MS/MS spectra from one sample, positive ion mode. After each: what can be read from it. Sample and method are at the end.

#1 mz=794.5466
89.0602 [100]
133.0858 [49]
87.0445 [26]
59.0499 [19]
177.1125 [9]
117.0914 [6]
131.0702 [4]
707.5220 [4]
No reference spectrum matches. No formula scored well. Low-mass fragments fit 133.0858 C6H13O3+, 117.0914 C6H13O2+, 89.0602 C4H9O2+, 87.0445 C4H7O2+. It comes off at 3.4 min.

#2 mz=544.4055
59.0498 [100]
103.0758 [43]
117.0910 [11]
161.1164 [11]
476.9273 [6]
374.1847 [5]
Likely formula C26H54O10 ([M+NH4]+, ion C26H58NO10+). It comes off at 3.5 min.
Peak assignments: m/z 59.0498 C3H7O+ | m/z 103.0758 C5H11O2+ | m/z 117.0910 C6H13O2+
Ranked candidates for C26H54O10 [M+NH4]+: CC(O)COC(C)COC(C)COC(C)COC(C)COC(C)COC(C)COC(C)COCCO (in silico), p=13% | CC(CO)OCC(C)OCC(C)OCC(C)OCC(C)OCC(C)OCC(C)OCC(C)OCCO (in silico), p=7% | something else, p=80%

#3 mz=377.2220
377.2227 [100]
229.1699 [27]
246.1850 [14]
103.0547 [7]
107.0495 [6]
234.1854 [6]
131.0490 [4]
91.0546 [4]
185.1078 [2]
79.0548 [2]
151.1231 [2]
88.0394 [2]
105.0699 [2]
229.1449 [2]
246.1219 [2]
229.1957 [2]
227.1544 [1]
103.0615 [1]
Likely formula C24H28N2O2 ([M+H]+, ion C24H29N2O2+). It comes off at 3.5 min.
Peak assignments: m/z 79.0548 C6H7+ | m/z 88.0394 C3H6NO2+ | m/z 91.0546 C7H7+ | m/z 103.0547 C8H7+ | m/z 105.0699 C8H9+ | m/z 107.0495 C7H7O+ | m/z 131.0490 C9H7O+ | m/z 151.1231 C9H15N2+ | m/z 185.1078 C12H13N2+ (loss of C12H16O2) | m/z 227.1544 C15H19N2+ (loss of C9H10O2) | m/z 229.1699 C15H21N2+ (loss of C9H8O2) | m/z 229.1957 C17H25+ (loss of C7H4N2O2) | m/z 234.1854 C15H24NO+ (loss of C9H5NO) | m/z 246.1850 C16H24NO+ (loss of C8H5NO) | m/z 377.2227 C24H29N2O2+ precursor

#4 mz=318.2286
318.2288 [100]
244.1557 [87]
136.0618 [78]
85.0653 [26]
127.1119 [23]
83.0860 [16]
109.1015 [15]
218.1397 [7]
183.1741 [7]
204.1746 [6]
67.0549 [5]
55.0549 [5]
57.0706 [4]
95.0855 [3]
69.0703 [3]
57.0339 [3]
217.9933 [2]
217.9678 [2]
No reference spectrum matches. Ranked ion formulas (unconfirmed): C17H28N5O+ (score 0.38, explains 82%). Low-mass fragments fit 136.0618 C5H6N5+, 127.1119 C8H15O+, 109.1015 C8H13+, 85.0653 C5H9O+, 83.0860 C6H11+, 67.0549 C5H7+. It comes off at 3.5 min.

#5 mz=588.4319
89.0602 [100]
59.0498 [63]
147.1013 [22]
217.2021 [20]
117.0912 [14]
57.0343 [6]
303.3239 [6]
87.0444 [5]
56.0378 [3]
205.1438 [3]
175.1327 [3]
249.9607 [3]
Tentative composition C28H62NO11+. It comes off at 3.5 min.
Peak assignments: m/z 57.0343 C3H5O+ | m/z 59.0498 C3H7O+ | m/z 87.0444 C4H7O2+ | m/z 89.0602 C4H9O2+ | m/z 117.0912 C6H13O2+ | m/z 147.1013 C7H15O3+
Ranked candidates for C28H58O11 [M+NH4]+: CC(CO)OCC(C)OCC(C)OCC(C)OCC(C)OCC(C)OCC(C)OCC(C)OCCOCCO (in silico), p=13% | something else, p=87%

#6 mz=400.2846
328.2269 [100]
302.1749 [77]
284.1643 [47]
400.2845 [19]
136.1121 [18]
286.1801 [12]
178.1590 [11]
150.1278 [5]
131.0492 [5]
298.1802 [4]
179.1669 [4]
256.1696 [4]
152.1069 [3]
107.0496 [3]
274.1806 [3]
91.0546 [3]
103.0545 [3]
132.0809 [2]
Ion formula C25H38NO3+; adduct and structure open. Class: Carboxylic acids and derivatives. It comes off at 3.5 min.
Peak assignments: m/z 131.0492 C9H7O+ | m/z 136.1121 C9H14N+ | m/z 150.1278 C10H16N+ | m/z 178.1590 C12H20N+ | m/z 284.1643 C18H22NO2+ (loss of C7H16O) | m/z 286.1801 C18H24NO2+ (loss of C7H14O) | m/z 298.1802 C19H24NO2+ (loss of C6H14O) | m/z 302.1749 C18H24NO3+ (loss of C7H14) | m/z 400.2845 C25H38NO3+ precursor

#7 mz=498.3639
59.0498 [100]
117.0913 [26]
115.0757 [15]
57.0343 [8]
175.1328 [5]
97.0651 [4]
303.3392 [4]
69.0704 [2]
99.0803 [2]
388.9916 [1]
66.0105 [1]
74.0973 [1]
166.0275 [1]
Likely formula C24H48O9 ([M+NH4]+, ion C24H52NO9+). Class: Organooxygen compounds. It comes off at 3.5 min.
Peak assignments: m/z 57.0343 C3H5O+ | m/z 59.0498 C3H7O+ | m/z 115.0757 C6H11O2+ | m/z 117.0913 C6H13O2+ | m/z 175.1328 C9H19O3+

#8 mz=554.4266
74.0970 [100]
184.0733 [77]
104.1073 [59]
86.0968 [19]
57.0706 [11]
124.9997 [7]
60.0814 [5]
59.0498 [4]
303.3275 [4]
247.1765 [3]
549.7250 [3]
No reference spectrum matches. No formula scored well. Low-mass fragments fit 104.1073 C5H14NO+, 86.0968 C5H12N+, 74.0970 C4H12N+, 60.0814 C3H10N+. It comes off at 3.6 min.

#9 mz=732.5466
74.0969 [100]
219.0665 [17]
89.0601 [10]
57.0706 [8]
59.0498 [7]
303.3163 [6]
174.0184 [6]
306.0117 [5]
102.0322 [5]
Tentative composition C36H78NO13+. This spectrum alone may not be enough to confirm it. It comes off at 3.6 min.
Peak assignments: m/z 57.0706 C4H9+ | m/z 59.0498 C3H7O+ | m/z 89.0601 C4H9O2+ | m/z 219.0665 C12H11O4+

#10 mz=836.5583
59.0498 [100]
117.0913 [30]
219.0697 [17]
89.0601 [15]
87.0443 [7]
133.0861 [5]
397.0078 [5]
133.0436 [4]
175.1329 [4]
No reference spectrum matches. No formula scored well. Low-mass fragments fit 117.0913 C6H13O2+, 89.0601 C4H9O2+, 87.0443 C4H7O2+. It comes off at 3.6 min.

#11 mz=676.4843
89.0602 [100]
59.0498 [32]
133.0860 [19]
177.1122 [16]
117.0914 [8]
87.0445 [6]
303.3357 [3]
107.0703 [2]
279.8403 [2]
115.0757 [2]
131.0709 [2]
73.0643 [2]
[M+NH4]+ of C32H66O13; best candidate, uncertain: CCCCCCCCOCCOCCOCCOCCOCCOCCOCCOCCOCCOCCOCCOCCO. Class: Organooxygen compounds. It comes off at 3.6 min.
Peak assignments: m/z 59.0498 C3H7O+ | m/z 87.0445 C4H7O2+ | m/z 89.0602 C4H9O2+ | m/z 117.0914 C6H13O2+ | m/z 133.0860 C6H13O3+ | m/z 177.1122 C8H17O4+
Ranked candidates for C32H66O13 [M+NH4]+: CCCCCCCCOCCOCCOCCOCCOCCOCCOCCOCCOCCOCCOCCOCCO, p=68% | something else, p=32%

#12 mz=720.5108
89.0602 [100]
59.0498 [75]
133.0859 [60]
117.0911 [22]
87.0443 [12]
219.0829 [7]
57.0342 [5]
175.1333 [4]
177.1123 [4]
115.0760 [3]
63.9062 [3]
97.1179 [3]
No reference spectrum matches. No formula scored well. Low-mass fragments fit 133.0859 C6H13O3+, 117.0911 C6H13O2+, 89.0602 C4H9O2+, 87.0443 C4H7O2+. It comes off at 3.6 min.

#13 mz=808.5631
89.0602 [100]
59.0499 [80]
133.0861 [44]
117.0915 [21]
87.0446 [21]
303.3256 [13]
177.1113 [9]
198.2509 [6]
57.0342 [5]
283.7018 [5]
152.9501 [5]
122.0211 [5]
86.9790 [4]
Tentative composition C38H82NO16+. It comes off at 3.6 min.
Peak assignments: m/z 57.0342 C3H5O+ | m/z 59.0499 C3H7O+ | m/z 87.0446 C4H7O2+ | m/z 89.0602 C4H9O2+ | m/z 117.0915 C6H13O2+ | m/z 133.0861 C6H13O3+
Ranked candidates for C38H78O16 [M+NH4]+: OCCOCCOCCOCCOCCOCCOCCOCCCCCCCCCCOCCOCCOCCOCCOCCOCCOCCO (in silico), p=12% | CCCCCCCCOCCOCCOCCOCCOCCOCCOCCOCCOCCOCCOCCOCCOCCOCCOCCO, p=11% | something else, p=77%

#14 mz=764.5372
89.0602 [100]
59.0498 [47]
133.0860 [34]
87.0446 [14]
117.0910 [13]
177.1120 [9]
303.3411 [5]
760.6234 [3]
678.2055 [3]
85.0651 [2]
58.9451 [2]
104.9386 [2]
Tentative composition C36H78NO15+. Class: Organooxygen compounds. It comes off at 3.6 min.
Peak assignments: m/z 59.0498 C3H7O+ | m/z 87.0446 C4H7O2+ | m/z 89.0602 C4H9O2+ | m/z 117.0910 C6H13O2+ | m/z 133.0860 C6H13O3+ | m/z 177.1120 C8H17O4+
Ranked candidates for C36H74O15 [M+NH4]+: CCCCCCCCOCCOCCOCCOCCOCCOCCOCCOCCOCCOCCOCCOCCOCCOCCO, p=30% | something else, p=70%

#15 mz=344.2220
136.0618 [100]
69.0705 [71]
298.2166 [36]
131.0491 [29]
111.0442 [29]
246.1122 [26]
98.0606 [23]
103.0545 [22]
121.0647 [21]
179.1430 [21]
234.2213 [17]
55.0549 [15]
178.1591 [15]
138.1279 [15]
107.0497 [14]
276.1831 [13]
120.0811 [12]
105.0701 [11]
Ion formula C21H30NO3+; adduct and structure open. It comes off at 3.7 min.
Peak assignments: m/z 55.0549 C4H7+ | m/z 69.0705 C5H9+ | m/z 98.0606 C5H8NO+ | m/z 103.0545 C8H7+ | m/z 105.0701 C8H9+ | m/z 107.0497 C7H7O+ | m/z 111.0442 C6H7O2+ | m/z 120.0811 C8H10N+ | m/z 121.0647 C8H9O+ | m/z 131.0491 C9H7O+ | m/z 138.1279 C9H16N+ | m/z 178.1591 C12H20N+ (loss of C9H10O3) | m/z 179.1430 C12H19O+ (loss of C9H11NO2) | m/z 246.1122 C14H16NO3+ (loss of C7H14) | m/z 298.2166 C20H28NO+ (loss of CH2O2)

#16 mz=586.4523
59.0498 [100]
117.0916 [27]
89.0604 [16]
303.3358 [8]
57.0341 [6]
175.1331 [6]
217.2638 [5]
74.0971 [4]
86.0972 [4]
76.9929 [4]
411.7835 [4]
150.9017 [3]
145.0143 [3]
Likely formula C29H60O10 ([M+NH4]+, ion C29H64NO10+). Class: Organooxygen compounds. It comes off at 3.7 min.
Peak assignments: m/z 57.0341 C3H5O+ | m/z 59.0498 C3H7O+ | m/z 89.0604 C4H9O2+ | m/z 117.0916 C6H13O2+ | m/z 175.1331 C9H19O3+
Ranked candidates for C29H60O10 [M+NH4]+: CCOC(C)COC(C)COC(C)COC(C)COC(C)COC(C)COC(C)COC(C)COC(C)CO, p=24% | CCOCC(C)OCC(C)OCC(C)OCC(C)OCC(C)OCC(C)OCC(C)OCC(C)OCC(C)O, p=7% | something else, p=69%

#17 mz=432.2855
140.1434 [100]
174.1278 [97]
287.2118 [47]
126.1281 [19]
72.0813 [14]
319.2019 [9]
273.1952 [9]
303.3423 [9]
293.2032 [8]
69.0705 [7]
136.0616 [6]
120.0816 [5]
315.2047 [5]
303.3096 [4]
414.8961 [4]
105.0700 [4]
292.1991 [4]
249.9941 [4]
Tentative composition C24H38N3O4+. It comes off at 3.7 min.
Peak assignments: m/z 69.0705 C5H9+ | m/z 72.0813 C4H10N+ | m/z 120.0816 C8H10N+ | m/z 126.1281 C8H16N+ | m/z 136.0616 C4H10NO4+ | m/z 140.1434 C9H18N+ | m/z 174.1278 C12H16N+ | m/z 287.2118 C18H27N2O+ (loss of C6H11NO3) | m/z 319.2019 C18H27N2O3+ (loss of C6H11NO)

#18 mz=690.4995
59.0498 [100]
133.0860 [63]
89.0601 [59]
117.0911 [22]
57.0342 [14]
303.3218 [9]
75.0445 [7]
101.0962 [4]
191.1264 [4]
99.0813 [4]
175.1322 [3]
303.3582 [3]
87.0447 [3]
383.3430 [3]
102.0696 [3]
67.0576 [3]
Tentative composition C33H72NO13+. It comes off at 3.8 min.
Peak assignments: m/z 57.0342 C3H5O+ | m/z 59.0498 C3H7O+ | m/z 75.0445 C3H7O2+ | m/z 89.0601 C4H9O2+ | m/z 101.0962 C6H13O+ | m/z 117.0911 C6H13O2+ | m/z 133.0860 C6H13O3+

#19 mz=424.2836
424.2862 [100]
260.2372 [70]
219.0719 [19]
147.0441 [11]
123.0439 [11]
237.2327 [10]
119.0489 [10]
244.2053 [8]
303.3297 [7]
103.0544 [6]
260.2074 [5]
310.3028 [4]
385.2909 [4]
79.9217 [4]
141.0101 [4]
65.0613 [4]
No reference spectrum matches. Ranked ion formulas (unconfirmed): C27H38NO3+ (score 0.38, explains 38%). Low-mass fragments fit 123.0439 C7H7O2+, 103.0544 C8H7+. It comes off at 3.8 min.

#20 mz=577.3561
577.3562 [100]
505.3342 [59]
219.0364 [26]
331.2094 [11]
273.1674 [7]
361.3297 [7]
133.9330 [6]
Ion formula C27H54NaO11+; adduct and structure open. Another ion of the same compound would help confirm this. It comes off at 3.8 min.

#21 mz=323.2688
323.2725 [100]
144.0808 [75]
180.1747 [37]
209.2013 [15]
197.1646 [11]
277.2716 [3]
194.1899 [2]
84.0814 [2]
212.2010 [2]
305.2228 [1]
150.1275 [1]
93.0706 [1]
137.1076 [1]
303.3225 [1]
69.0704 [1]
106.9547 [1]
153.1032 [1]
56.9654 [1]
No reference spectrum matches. Ranked ion formulas (unconfirmed): C19H35N2O2+ (score 0.85, explains 61%). Assuming C19H35N2O2+: fragment formulas: 209.2013 C13H25N2+, 197.1646 C11H21N2O+, 180.1747 C12H22N+, 144.0808 C10H10N+. It comes off at 3.9 min.

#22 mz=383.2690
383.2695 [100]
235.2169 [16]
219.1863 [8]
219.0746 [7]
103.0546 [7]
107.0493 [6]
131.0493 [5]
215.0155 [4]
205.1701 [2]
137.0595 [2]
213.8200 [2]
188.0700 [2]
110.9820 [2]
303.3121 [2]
Tentative composition C24H35N2O2+. A better scan would help confirm this. It comes off at 3.9 min.
Peak assignments: m/z 103.0546 C8H7+ | m/z 107.0493 C7H7O+ | m/z 131.0493 C9H7O+ | m/z 137.0595 C8H9O2+ | m/z 205.1701 C13H21N2+ (loss of C11H14O2) | m/z 219.1863 C14H23N2+ (loss of C10H12O2) | m/z 235.2169 C15H27N2+ (loss of C9H8O2) | m/z 383.2695 C24H35N2O2+ precursor

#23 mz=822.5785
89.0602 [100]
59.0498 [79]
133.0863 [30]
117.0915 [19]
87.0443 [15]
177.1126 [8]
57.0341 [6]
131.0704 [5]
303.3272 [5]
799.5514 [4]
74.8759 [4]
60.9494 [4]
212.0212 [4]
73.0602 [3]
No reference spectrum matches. No formula scored well. Low-mass fragments fit 133.0863 C6H13O3+, 117.0915 C6H13O2+, 89.0602 C4H9O2+, 87.0443 C4H7O2+, 59.0498 C3H7O+, 57.0341 C3H5O+. It comes off at 3.9 min.

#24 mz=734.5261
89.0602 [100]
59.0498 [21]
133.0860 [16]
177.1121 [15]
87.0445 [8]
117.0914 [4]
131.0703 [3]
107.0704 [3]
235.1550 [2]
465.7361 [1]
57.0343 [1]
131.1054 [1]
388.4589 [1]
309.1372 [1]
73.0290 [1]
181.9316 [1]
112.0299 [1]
Likely formula C35H72O14 ([M+NH4]+, ion C35H76NO14+). It comes off at 3.9 min.
Peak assignments: m/z 59.0498 C3H7O+ | m/z 87.0445 C4H7O2+ | m/z 89.0602 C4H9O2+ | m/z 117.0914 C6H13O2+ | m/z 133.0860 C6H13O3+ | m/z 177.1121 C8H17O4+
Ranked candidates for C35H72O14 [M+NH4]+: CC(CO)OCC(C)OCC(C)OCC(C)OCC(C)OCC(C)OCC(C)OCC(C)OCC(C)OCCOCCOCCOCCO (in silico), p=14% | CCCCCCCCCOCCOCCOCCOCCOCCOCCOCCOCCOCCOCCOCCOCCOCCO, p=5% | something else, p=81%

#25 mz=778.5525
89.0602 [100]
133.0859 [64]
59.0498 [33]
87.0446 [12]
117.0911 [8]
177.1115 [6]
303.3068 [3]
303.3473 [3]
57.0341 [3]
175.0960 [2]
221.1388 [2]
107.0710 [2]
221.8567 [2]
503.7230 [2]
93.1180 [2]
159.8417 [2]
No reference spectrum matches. No formula scored well. Low-mass fragments fit 133.0859 C6H13O3+, 117.0911 C6H13O2+, 89.0602 C4H9O2+, 87.0446 C4H7O2+. It comes off at 3.9 min.

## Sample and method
Source: Staphylococcus
Acquired on: Q Exactive HF
Preparation in this study: Butanol extraction of culture supernatant; LC-MS/MS on Q Exactive HF.
Medium: BM
Dataset: Staphylococcus epidermidis antimicrobial peptides and heterologous BGC knockout
Tags: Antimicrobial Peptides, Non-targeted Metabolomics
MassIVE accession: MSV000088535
